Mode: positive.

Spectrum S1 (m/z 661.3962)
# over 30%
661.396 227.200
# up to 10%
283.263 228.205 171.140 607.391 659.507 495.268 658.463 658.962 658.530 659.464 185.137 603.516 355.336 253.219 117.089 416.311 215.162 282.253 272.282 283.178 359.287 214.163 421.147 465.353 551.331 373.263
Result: Ion formula probably C33H53N6O8+. The call may need more than this one scan. Observed at 6.9 min.
Peaks: 214.163: C9H20N5O+; 227.200: C14H27O2+; 272.282: C14H34N5+; 282.253: C16H32N3O+; 283.263: C18H35O2+; 355.336: C26H43+; 421.147: C17H21N6O7+; 661.396: precursor

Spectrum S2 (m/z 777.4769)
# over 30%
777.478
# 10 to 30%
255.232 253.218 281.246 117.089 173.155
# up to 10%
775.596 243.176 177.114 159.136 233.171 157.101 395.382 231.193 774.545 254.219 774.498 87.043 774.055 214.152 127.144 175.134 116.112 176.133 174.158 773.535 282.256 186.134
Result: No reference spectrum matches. No formula scored well. Low-mass fragments fit 173.155 C10H21O2+, 157.101 C12H13+, 87.043 C4H7O2+. Observed at 7.2 min.

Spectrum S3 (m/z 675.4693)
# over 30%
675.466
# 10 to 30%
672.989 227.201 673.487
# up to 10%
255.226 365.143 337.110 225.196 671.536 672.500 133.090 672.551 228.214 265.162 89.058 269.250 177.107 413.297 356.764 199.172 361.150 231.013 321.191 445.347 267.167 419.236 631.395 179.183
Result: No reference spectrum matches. No formula scored well. Low-mass fragments fit 89.058 C4H9O2+. Observed at 7.3 min.

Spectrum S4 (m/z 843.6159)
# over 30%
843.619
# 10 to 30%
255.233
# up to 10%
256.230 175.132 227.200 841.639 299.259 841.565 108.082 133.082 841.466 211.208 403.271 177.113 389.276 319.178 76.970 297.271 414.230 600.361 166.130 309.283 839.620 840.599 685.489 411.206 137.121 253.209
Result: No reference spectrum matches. No formula scored well. Low-mass fragments fit 108.082 C7H10N+. Observed at 7.0 min.

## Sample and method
Sample origin: Homo sapiens
Instrument: maXis
Study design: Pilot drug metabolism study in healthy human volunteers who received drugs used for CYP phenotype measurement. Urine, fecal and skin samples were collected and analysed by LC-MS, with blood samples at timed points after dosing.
Material: skin
Clinical group: healthy
Data set: DrugMetabolism
